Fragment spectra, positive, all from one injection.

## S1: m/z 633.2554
633.2556	100	precursor
615.2432	1	C33H35N4O8+ (H2O lost)
515.2296	1
429.1650	5	C22H25N2O7+
427.1492	4	C22H23N2O7+
333.1439	1	C17H21N2O5+
327.1327	1	C18H19N2O4+
301.1172	2	C16H17N2O4+
300.1419	1
299.1380	17	C17H19N2O3+
-> Tentative composition C33H37N4O9+. (p = 0.66). It comes off at 31.1 min.

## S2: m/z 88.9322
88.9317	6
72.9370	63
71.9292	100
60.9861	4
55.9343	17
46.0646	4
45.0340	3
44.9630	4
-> Reads as inorganic or metal-containing ion. (p = 0.80). It comes off at 28.4 min.

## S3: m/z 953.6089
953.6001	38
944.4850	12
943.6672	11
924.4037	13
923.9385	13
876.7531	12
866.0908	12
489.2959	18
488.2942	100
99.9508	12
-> Tentative composition C52H86N2NaO12+. It comes off at 32.0 min.

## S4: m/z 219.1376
219.1370	59	precursor
201.1249	80
183.1158	67	C14H15+ (2 H2O lost)
159.1151	63
145.0999	72	C11H13+ (C3H6O2 lost)
123.0804	91	C8H11O+ (C6H8O lost)
121.0641	82	C8H9O+ (C6H10O lost)
107.0844	73	C8H11+
93.0700	100	C7H9+
79.0542	85	C6H7+
-> Composition C14H19O2+; not identified further. A better scan would help confirm this. (p = 0.98). It comes off at 28.8 min.

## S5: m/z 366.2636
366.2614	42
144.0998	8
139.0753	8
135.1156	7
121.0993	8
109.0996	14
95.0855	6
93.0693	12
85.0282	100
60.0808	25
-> Formula candidates: C21H36NO4+ (score 0.75, explains 44%). Assuming C21H36NO4+: peaks explained: 139.0753 C8H11O2+, 135.1156 C10H15+, 95.0855 C7H11+, 93.0693 C7H9+, 85.0282 C4H5O2+, 60.0808 C3H10N+. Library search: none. It comes off at 28.9 min.

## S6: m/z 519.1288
519.1279	100	precursor
502.1201	8
501.1170	83	C28H21O9+ (H2O lost)
487.1027	3
483.1046	4	C28H19O8+ (2 H2O lost)
473.1238	2
455.1098	2
233.0433	2
-> C28H23O10+; most likely C28H22O10 as [M+H]+. No structure assigned. (p = 0.87). It comes off at 29.1 min.
Structure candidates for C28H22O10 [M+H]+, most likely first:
Aschernaphthopyrone a, CC1Cc2cc3c(-c4c(O)cc(O)c5c(O)c6c(cc45)CC(C)OC6=O)c(O)cc(O)c3c(O)c2C(=O)O1 16%
Aschernaphthopyrone b, CC1Cc2cc3cc(O)c(-c4c(O)cc5cc6c(c(O)c5c4O)C(=O)OC(C)C6)c(O)c3c(O)c2C(=O)O1 13%
not listed 71%

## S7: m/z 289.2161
289.2155	45	precursor
271.2041	7	C19H27O+ (H2O lost)
253.1951	8	C19H25+ (2 H2O lost)
213.1614	5
175.1485	6	C13H19+
161.1297	5
159.1152	5
109.1002	5	C8H13+
109.0644	78	C7H9O+
97.0646	100	C6H9O+
-> [M+H]+ of C19H28O2; best candidate, uncertain: Testosterone, CC12CCC(=O)C=C1CCC1C2CCC2(C)C(O)CCC12. (p = 0.63). It comes off at 28.9 min.
Structure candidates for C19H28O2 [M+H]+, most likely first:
Testosterone, CC12CCC(=O)C=C1CCC1C2CCC2(C)C(O)CCC12 63%
CC1CC2C(CCC3=CC(=O)CCC32C)C2CCC(O)C12 4%
not listed 33%

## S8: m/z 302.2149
189.1630	53	C14H21+
165.1631	100	C12H21+
133.1004	26	C10H13+
123.1163	28	C9H15+
109.1010	73	C8H13+
95.0854	73	C7H11+
83.0854	28	C6H11+
81.0698	68	C6H9+
69.0699	33	C5H9+
67.0540	25	C5H7+
-> Tentative composition C16H32NO2S+. (p = 0.81). It comes off at 31.4 min.

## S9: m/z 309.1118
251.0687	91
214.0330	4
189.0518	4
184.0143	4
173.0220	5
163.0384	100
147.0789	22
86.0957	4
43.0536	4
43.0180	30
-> By mass alone: 43.0180 C2H3O+. Formula: undetermined. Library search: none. It comes off at 27.9 min.

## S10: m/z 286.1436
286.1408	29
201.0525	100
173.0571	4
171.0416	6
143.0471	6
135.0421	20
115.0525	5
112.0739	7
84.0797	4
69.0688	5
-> Composition C17H20NO3+; not identified further. A better scan would help confirm this. Much of the strong signal is not assigned to this ion. It comes off at 29.7 min.

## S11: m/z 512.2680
414.3000	16	C26H40NO3+ (H2O4S lost)
339.2660	23	C24H35O+
321.2537	21
311.2727	13	C23H35+
301.2157	18	C20H29O2+
255.2106	21	C19H27+
157.0999	7	C12H13+
147.1166	8	C11H15+
133.1007	9	C10H13+
76.0394	100	C2H6NO2+
-> Tentative composition C26H42NO7S+. (p = 0.72). It comes off at 30.7 min.
Structure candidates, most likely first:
CC(CCC(=O)NCC(=O)O)C1CCC2C3CC=C4CC(OS(=O)(=O)O)CCC4(C)C3CCC12C as [M+H]+ 26%
CC(CCC(=O)NCC(=O)O)C1CCC2C3C(O)CC4CC(OS(=O)(=O)O)CCC4(C)C3CCC12C as [M+H-H2O]+ 5%
not listed 69%

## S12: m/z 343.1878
243.0998	6	C8H20O6P+
143.0096	12	C2H8O5P+
101.0959	15	C6H13O+
98.9842	20	H4O4P+
86.0320	7
85.0282	22	C4H5O2+
83.0859	20	C6H11+
57.0702	43	C4H9+
55.0548	20	C4H7+
45.0340	100	C2H5O+
-> [M+H]+ of C14H31O7P; a weak lead is 2-butoxyethyl bis(2-ethoxyethyl) phosphate, CCCCOCCOP(=O)(OCCOCC)OCCOCC or something close to it. (p = 0.52). It comes off at 28.0 min.
Structure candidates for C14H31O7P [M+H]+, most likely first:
bis(2-butoxyethyl) 2-hydroxyethyl phosphate, CCCCOCCOP(=O)(OCCO)OCCOCCCC 30%
CCCCOCCOCCOP(=O)(O)OCCOCCCC (in silico) 11%
2-butoxyethyl bis(2-ethoxyethyl) phosphate, CCCCOCCOP(=O)(OCCOCC)OCCOCC 3%
not listed 56%

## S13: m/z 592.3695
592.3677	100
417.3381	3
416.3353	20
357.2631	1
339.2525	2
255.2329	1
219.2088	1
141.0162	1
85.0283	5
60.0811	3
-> Mass differences fit C6H8O6 to 416.3353. By mass alone: 85.0283 C4H5O2+, 60.0811 C3H10N+. Formula: undetermined. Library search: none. It comes off at 29.3 min.

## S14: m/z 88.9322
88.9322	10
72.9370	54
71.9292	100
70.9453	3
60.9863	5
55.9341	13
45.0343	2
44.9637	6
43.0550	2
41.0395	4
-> Reads as inorganic or metal-containing ion. (p = 0.80). It comes off at 29.0 min.

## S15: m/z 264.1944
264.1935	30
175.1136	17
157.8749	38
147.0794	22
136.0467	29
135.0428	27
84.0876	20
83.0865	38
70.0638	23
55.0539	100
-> By mass alone: 55.0539 C4H7+. Formula: undetermined. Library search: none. It comes off at 29.6 min.

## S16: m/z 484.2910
484.2913	8	precursor
431.2390	16
291.2305	22	C19H31O2+
274.2253	8
273.2202	100	C19H29O+
256.2137	9
255.2091	86	C19H27+
215.1741	6
145.0989	7
141.0188	19	C6H5O4+
-> Likely Androsterone glucuronide, CC12CCC3C(CCC4CC(OC5OC(C(=O)O)C(O)C(O)C5O)CCC43C)C1CCC2=O or a close isomer (C25H38O8, [M+NH4]+). (p = 0.72). It comes off at 29.8 min.
Structure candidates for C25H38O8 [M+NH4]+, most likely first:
Androsterone glucuronide, CC12CCC3C(CCC4CC(OC5OC(C(=O)O)C(O)C(O)C5O)CCC43C)C1CCC2=O 72%
5alpha-dihydrotestosterone 17-O-(beta-glucuronate), CC12CCC(=O)CC1CCC1C2CCC2(C)C(OC3OC(C(=O)O)C(O)C(O)C3O)CCC12 5%
not listed 23%

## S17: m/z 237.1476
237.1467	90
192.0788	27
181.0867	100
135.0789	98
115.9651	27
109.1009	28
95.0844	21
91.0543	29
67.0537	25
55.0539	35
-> Tentative composition C14H21O3+. This spectrum alone may not be enough to confirm it. It comes off at 31.2 min.

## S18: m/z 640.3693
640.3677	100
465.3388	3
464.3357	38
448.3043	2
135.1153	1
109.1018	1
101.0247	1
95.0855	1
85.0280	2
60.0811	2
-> Mass differences fit C6H8O6 to 464.3357. Formula candidates: C33H54NO11+ (score 0.64, explains 68%). Assuming C33H54NO11+: main product ions: 464.3357 C27H46NO5+, 448.3043 C26H42NO5+, 85.0280 C4H5O2+. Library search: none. It comes off at 29.2 min.

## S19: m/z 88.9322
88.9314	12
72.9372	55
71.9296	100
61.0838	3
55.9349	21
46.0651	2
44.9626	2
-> Reads as inorganic or metal-containing ion. (p = 0.80). It comes off at 29.6 min.

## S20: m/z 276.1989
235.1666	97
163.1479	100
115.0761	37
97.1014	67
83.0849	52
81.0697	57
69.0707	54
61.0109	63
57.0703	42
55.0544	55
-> By mass alone: 97.1014 C7H13+, 83.0849 C6H11+, 57.0703 C4H9+, 55.0544 C4H7+. Formula: undetermined. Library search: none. It comes off at 29.1 min.

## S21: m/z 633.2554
633.2521	100	precursor
615.2429	9	C33H35N4O8+ (H2O lost)
429.1629	5	C22H25N2O7+
427.1486	5	C22H23N2O7+
327.1311	3	C15H21NO7+•
315.1305	2
301.1190	2	C16H17N2O4+
300.1425	3
299.1363	19	C14H21NO6+•
187.0852	2	C11H11N2O+
-> Tentative composition C33H37N4O9+. (p = 0.63). It comes off at 30.5 min.

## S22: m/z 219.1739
219.1727	100	precursor
203.1427	71	C14H19O+ (CH4 lost)
175.1482	8	C13H19+ (C2H4O lost)
161.1316	7	C12H17+ (C3H6O lost)
145.1010	13	C11H13+ (C4H10O lost)
133.1015	9	C10H13+ (C5H10O lost)
119.0853	21	C9H11+
105.0704	11	C8H9+
91.0545	9	C7H7+
79.0522	8
-> [M+H-H2O]+ of C15H24O2; a weak lead is 3,5-Di-tert-butyl-4-hydroxybenzyl alcohol, CC(C)(C)c1cc(CO)cc(C(C)(C)C)c1O or something close to it. Class: Benzene and substituted derivatives. (p = 0.55). It comes off at 28.5 min.
Structure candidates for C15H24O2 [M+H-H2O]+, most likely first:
3,5-Di-tert-butyl-4-hydroxybenzyl alcohol, CC(C)(C)c1cc(CO)cc(C(C)(C)C)c1O 31%
2,6-di-tert-butyl-4-methoxyphenol, COc1cc(C(C)(C)C)c(O)c(C(C)(C)C)c1 3%
not listed 66%

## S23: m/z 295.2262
295.2263	33	precursor
277.2142	49	C18H29O2+ (H2O lost)
151.1116	45	C10H15O+
99.0811	55	C6H11O+
97.1007	39	C7H13+
81.0697	48	C6H9+
71.0853	97	C5H11+
69.0696	47	C5H9+
67.0548	46	C5H7+
43.0546	100	C3H7+
-> Tentatively the lipid FA 18:3;O (C18H30O3, [M+H]+). (p = 0.52). It comes off at 31.7 min.

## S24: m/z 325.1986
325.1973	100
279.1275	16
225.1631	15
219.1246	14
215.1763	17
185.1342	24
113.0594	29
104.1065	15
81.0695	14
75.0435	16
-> By mass alone: 113.0594 C6H9O2+, 104.1065 C5H14NO+, 81.0695 C6H9+, 75.0435 C3H7O2+. Formula: undetermined. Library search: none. It comes off at 28.7 min.

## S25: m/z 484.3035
484.3011	96	precursor
466.2920	15	C22H45NO7P+ (H2O lost)
309.2030	4
283.2279	5
258.1097	6	C8H21NO6P+
185.0748	3
184.0723	90	C5H15NO4P+
105.1099	4
104.1070	100	C5H14NO+
86.0965	5	C5H12N+
-> Tentatively the lipid LPC 14:0;O (C22H46NO8P, [M+H]+). (p = 0.93). It comes off at 29.0 min.

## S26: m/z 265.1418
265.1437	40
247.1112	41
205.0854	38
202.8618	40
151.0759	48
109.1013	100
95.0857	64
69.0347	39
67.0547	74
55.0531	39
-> By mass alone: 109.1013 C8H13+, 95.0857 C7H11+, 67.0547 C5H7+. Formula: undetermined. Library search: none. It comes off at 28.6 min.

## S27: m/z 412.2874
412.2836	97	precursor
341.2466	19	C23H33O2+ (C3H5NO lost)
337.2511	100	C24H33O+ (C2H5NO2 lost)
319.2404	56	C24H31+ (C2H7NO3 lost)
227.1772	19
227.1414	22	C16H19O+
213.1623	17	C16H21+
209.1313	25	C16H17+
158.0798	24	C7H12NO3+
76.0391	35	C2H6NO2+
-> C26H38NO3+; most likely C26H41NO5 as [M+H-2H2O]+. No structure assigned. Class: Steroids and steroid derivatives. (p = 0.89). It comes off at 31.9 min.

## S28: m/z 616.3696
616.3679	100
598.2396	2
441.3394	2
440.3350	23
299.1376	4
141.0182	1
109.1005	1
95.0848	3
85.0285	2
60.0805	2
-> Mass differences fit C6H8O6 to 440.3350. By mass alone: 141.0182 C6H5O4+, 109.1005 C8H13+, 95.0848 C7H11+, 85.0285 C4H5O2+, 60.0805 C3H10N+. Formula: undetermined. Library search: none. It comes off at 29.1 min.

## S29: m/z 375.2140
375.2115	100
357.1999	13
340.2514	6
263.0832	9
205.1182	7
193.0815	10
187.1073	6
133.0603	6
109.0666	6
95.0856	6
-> Tentative composition C20H32NaO5+. It comes off at 28.8 min.

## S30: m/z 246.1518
200.1465	29	C11H22NS+ (CH2O2 lost)
142.1576	100
87.0262	34	C4H7S+
86.9892	43	C3H3OS+
83.0857	35	C6H11+
81.0696	82	C6H9+
69.0699	63	C5H9+
67.0540	35	C5H7+
58.9950	53	C2H3S+
55.0545	42	C4H7+
-> Composition C12H24NO2S+; not identified further. (p = 1.00). It comes off at 27.9 min.

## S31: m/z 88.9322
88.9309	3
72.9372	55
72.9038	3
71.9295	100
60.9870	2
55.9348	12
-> Reads as inorganic or metal-containing ion. (p = 0.80). It comes off at 30.3 min.

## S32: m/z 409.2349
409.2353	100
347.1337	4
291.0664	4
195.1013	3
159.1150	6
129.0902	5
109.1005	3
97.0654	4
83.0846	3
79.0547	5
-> Composition C24H34NaO4+; not identified further. Another ion of the same compound would help confirm this. It comes off at 30.5 min.

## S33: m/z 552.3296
552.3279	70	precursor
535.3209	3
534.3178	23	C26H49NO8P+ (H2O lost)
516.3077	3
452.2392	23	C20H39NO8P+
247.9578	2
184.0722	83	C5H15NO4P+
104.1068	100	C5H14NO+
86.0966	7	C5H12N+
-> Tentatively the lipid LPC 18:2;O2 (C26H50NO9P, [M+H]+). (p = 0.88). It comes off at 30.3 min.

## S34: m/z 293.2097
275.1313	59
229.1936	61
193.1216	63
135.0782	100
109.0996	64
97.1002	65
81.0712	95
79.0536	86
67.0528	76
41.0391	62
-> Tentative composition C18H29O3+. Another ion of the same compound would help confirm this. It comes off at 28.2 min.

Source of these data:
Organism or sample type: Homo sapiens
Acquired on: 6545 Q-TOF LC/MS
Project: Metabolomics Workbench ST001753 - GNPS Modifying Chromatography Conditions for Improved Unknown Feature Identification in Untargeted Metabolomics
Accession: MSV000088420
